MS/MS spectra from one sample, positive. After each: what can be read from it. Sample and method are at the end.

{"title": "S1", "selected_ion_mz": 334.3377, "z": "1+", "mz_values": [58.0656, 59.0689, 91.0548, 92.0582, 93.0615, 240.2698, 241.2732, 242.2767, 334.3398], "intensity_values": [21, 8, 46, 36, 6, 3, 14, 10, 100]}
Low-mass fragments fit 91.0548 C7H7+, 58.0656 C3H8N+. Possible markers: 91.0548 (benzyl or tropylium). Observed at 597 s. Energy setting: 35.

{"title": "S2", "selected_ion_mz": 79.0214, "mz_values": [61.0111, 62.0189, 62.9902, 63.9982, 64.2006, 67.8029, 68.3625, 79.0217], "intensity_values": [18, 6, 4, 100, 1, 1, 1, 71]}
Best structure, with high confidence: Dimethyl sulfoxide, C[S+](C)[O-] (C2H6OS, [M+H]+). Confidence 0.90. Observed at 597 s. Energy setting: 35.
Ranked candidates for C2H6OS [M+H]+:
  Dimethyl sulfoxide, C[S+](C)[O-]: 0.90
  something else: 0.10
Peak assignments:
  61.0111 C2H5S+ loss of H2O
  79.0217 C2H7OS+ (precursor)

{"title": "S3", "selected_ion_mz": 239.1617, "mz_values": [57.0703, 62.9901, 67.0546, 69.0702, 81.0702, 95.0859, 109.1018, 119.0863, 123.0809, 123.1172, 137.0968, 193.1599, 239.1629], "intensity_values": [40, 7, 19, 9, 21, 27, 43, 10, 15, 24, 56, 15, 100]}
Low-mass fragments fit 69.0702 C5H9+, 57.0703 C4H9+. The spectrum may be mixed. Observed at 598 s. Energy setting: 35.

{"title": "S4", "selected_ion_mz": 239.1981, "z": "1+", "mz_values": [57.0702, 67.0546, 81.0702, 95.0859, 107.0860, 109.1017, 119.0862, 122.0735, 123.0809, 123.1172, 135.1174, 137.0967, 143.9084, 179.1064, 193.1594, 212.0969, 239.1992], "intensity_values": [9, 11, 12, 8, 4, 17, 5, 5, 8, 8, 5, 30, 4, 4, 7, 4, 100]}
Tentative composition C13H28NaO2+. Possibly formed in the source. Observed at 598 s. Energy setting: 35.

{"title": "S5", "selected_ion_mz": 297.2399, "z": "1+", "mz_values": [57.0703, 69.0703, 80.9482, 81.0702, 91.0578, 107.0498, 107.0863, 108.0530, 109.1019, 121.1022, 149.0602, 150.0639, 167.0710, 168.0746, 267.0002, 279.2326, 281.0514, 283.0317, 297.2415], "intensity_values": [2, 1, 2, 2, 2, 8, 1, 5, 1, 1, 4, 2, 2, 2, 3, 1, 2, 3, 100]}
The ion is C16H34NaO3+. This ion alone may not settle the call. Observed at 599 s. Energy setting: 35.

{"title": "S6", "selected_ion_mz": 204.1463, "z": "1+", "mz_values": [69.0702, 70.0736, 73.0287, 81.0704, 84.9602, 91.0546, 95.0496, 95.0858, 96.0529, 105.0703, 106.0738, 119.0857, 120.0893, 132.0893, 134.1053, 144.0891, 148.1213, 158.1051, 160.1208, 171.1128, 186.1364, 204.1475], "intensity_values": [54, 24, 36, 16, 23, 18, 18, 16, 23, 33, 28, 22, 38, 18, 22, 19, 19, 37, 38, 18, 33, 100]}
The ion is C14H19O+. The selected precursor is its M+1 isotope peak. Observed at 599 s. Energy setting: 35.

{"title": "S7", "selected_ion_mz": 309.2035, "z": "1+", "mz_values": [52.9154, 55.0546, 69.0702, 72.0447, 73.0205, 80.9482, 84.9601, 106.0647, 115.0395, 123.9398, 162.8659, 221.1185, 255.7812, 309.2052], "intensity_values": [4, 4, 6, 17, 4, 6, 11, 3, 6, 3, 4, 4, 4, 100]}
Low-mass fragments fit 115.0395 C5H7O3+, 72.0447 C3H6NO+, 69.0702 C5H9+, 55.0546 C4H7+. Observed at 600 s. Energy setting: 35.

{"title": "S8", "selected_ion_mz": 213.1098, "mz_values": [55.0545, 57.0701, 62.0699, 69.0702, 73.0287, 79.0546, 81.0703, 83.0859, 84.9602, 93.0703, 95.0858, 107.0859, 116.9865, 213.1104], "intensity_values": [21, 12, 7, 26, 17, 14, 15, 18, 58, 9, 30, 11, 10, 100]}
Tentative composition C9H18NaO4+. Confidence 0.60. Observed at 601 s. Energy setting: 35.
Peak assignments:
  55.0545 C4H7+
  57.0701 C4H9+
  69.0702 C5H9+
  73.0287 C3H5O2+
  79.0546 C6H7+
  81.0703 C6H9+
  83.0859 C6H11+
  93.0703 C7H9+
  95.0858 C7H11+
  107.0859 C8H11+
  213.1104 C9H18NaO4+ (precursor)

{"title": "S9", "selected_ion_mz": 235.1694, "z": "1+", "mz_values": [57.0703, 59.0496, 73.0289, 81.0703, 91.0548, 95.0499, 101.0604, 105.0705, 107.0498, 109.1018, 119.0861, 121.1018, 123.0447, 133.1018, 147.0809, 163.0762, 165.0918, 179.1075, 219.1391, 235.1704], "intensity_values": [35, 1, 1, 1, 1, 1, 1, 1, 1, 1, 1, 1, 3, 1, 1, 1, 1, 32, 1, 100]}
[M+H]+ of C15H22O2, probably 3,5-Ditert-butyl-4-hydroxybenzaldehyde, CC(C)(C)c1cc(C=O)cc(C(C)(C)C)c1O. Confidence 0.87. Observed at 601 s. Energy setting: 35.
Ranked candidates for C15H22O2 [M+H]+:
  3,5-Ditert-butyl-4-hydroxybenzaldehyde, CC(C)(C)c1cc(C=O)cc(C(C)(C)C)c1O: 0.87
  3,5-Di-tert-butylsalicylaldehyde, CC(C)(C)c1cc(C=O)c(O)c(C(C)(C)C)c1: 0.06
  something else: 0.07
Peak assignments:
  57.0703 C4H9+
  123.0447 C7H7O2+
  165.0918 C10H13O2+ loss of C5H10
  179.1075 C11H15O2+ loss of C4H8
  235.1704 C15H23O2+ (precursor)

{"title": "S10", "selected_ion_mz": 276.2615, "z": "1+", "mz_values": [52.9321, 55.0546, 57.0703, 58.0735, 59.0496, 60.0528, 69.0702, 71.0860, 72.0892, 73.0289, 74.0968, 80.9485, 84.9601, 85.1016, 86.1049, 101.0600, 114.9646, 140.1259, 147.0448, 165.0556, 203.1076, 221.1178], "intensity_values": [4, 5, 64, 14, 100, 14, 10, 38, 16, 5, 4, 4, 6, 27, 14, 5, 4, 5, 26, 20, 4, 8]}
C16H35O3+; most likely C16H34O3 as [M+H]+. No structure assigned. The selected precursor is its M+1 isotope peak. Confidence 0.91. Observed at 601 s. Energy setting: 35.

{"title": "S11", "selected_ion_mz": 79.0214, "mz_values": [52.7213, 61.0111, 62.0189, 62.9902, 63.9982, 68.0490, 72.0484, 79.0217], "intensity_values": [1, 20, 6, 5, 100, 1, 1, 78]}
Best structure, with high confidence: Dimethyl sulfoxide, C[S+](C)[O-] (C2H6OS, [M+H]+). Confidence 0.91. Observed at 602 s. Energy setting: 35.
Ranked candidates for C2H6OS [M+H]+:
  Dimethyl sulfoxide, C[S+](C)[O-]: 0.91
  something else: 0.09
Peak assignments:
  61.0111 C2H5S+ loss of H2O
  62.9902 CH3OS+ loss of CH4
  79.0217 C2H7OS+ (precursor)

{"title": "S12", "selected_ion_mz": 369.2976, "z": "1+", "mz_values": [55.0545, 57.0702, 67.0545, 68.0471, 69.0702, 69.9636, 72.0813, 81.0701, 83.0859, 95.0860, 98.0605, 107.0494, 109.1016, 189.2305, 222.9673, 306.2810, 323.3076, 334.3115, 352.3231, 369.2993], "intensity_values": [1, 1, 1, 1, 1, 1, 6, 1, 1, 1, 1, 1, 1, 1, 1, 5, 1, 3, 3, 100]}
The ion is C20H42NaO4+. This ion alone may not settle the call. Observed at 603 s. Energy setting: 35.

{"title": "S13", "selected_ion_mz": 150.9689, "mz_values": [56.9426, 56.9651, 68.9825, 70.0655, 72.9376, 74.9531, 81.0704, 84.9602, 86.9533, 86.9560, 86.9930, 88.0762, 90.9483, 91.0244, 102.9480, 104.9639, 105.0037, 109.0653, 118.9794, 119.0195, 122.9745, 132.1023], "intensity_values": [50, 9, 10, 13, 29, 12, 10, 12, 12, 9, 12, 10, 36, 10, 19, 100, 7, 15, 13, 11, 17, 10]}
Reads as inorganic or metal-containing ion. Confidence 0.80. Observed at 603 s. Energy setting: 35.

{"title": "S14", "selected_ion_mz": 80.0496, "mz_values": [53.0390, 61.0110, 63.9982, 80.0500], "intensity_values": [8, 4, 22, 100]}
Tentative composition C5H6N+. Observed at 603 s. Energy setting: 35.

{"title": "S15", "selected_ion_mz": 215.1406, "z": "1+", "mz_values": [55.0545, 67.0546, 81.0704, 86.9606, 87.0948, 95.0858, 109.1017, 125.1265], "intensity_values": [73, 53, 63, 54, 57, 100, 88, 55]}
Tentative composition C13H20NaO+. Confidence 0.62. Observed at 604 s. Energy setting: 35.
Ranked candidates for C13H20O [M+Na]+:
  Ionone, CC(=O)C=CC1C(C)=CCCC1(C)C: 0.28
  something else: 0.72
Peak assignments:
  55.0545 C4H7+
  67.0546 C5H7+
  81.0704 C6H9+
  95.0858 C7H11+
  109.1017 C8H13+

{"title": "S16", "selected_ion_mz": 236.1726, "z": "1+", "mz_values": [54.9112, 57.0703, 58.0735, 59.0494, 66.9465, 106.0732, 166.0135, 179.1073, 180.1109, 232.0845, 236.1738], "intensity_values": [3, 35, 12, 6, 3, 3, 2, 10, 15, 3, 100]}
[M+H]+ of C15H22O2, probably 3,5-Ditert-butyl-4-hydroxybenzaldehyde, CC(C)(C)c1cc(C=O)cc(C(C)(C)C)c1O. The selected precursor is its M+1 isotope peak. Confidence 0.82. Observed at 604 s. Energy setting: 35.

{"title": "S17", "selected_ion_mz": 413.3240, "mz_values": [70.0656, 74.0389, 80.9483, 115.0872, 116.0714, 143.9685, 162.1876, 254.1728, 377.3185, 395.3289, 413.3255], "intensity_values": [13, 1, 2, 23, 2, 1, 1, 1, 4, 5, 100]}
Low-mass fragments fit 116.0714 C5H10NO2+, 115.0872 C5H11N2O+, 70.0656 C4H8N+. Possible markers: 70.0656 (proline immonium). Observed at 604 s. Energy setting: 35.

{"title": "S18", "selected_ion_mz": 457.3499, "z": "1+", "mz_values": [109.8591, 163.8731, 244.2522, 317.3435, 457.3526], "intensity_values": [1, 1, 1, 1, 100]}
The ion is C24H50NaO6+. This ion alone may not settle the call. Observed at 605 s. Energy setting: 35.

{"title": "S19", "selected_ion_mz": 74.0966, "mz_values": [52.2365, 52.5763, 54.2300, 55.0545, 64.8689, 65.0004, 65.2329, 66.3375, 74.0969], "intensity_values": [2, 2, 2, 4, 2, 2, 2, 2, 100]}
Tentative composition C4H12N+. A better scan would help confirm this. Observed at 606 s. Energy setting: 35.

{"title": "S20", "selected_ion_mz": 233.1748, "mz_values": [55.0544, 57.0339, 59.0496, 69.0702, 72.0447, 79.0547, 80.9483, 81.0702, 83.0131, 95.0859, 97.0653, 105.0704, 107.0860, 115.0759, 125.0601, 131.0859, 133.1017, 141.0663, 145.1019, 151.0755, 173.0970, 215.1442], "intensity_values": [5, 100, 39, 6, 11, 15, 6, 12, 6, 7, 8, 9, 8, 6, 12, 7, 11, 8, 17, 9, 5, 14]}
Tentative composition C12H25O4+. Confidence 0.89. Observed at 606 s. Energy setting: 35.
Peak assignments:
  55.0544 C4H7+
  57.0339 C3H5O+
  59.0496 C3H7O+
  69.0702 C5H9+
  79.0547 C6H7+
  81.0702 C6H9+
  83.0131 C4H3O2+
  95.0859 C7H11+
  97.0653 C6H9O+
  105.0704 C8H9+
  107.0860 C8H11+
  115.0759 C6H11O2+
  125.0601 C7H9O2+
  131.0859 C10H11+
  133.1017 C10H13+
  145.1019 C11H13+ loss of CH12O4

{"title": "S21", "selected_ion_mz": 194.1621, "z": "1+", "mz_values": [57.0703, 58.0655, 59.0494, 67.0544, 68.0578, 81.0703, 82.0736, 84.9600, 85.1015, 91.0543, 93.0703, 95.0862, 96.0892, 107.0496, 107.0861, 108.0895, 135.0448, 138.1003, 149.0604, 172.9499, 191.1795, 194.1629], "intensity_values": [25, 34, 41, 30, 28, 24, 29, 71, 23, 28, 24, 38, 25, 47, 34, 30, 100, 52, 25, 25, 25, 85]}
The ion is C13H21O+. The selected precursor is its M+1 isotope peak. Observed at 606 s. Energy setting: 35.

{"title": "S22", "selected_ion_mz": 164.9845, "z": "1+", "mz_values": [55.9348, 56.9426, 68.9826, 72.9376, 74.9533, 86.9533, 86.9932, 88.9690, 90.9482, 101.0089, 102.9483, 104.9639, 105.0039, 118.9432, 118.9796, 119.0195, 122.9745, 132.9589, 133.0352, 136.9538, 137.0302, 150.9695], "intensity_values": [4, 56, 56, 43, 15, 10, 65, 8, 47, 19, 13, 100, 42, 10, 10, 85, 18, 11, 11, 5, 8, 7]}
Reads as inorganic or metal-containing ion. Confidence 0.80. Observed at 607 s. Energy setting: 35.

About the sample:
Source: Vibrio cholerae
MS platform: Thermo Fusion Orbitrap
Study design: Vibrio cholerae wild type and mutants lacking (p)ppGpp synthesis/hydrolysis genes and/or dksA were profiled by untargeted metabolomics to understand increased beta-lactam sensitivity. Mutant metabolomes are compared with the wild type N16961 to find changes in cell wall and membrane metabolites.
Material: bacterial cells
Genotype: wild type
Method: rp pos
Strain: N16961 background
Title: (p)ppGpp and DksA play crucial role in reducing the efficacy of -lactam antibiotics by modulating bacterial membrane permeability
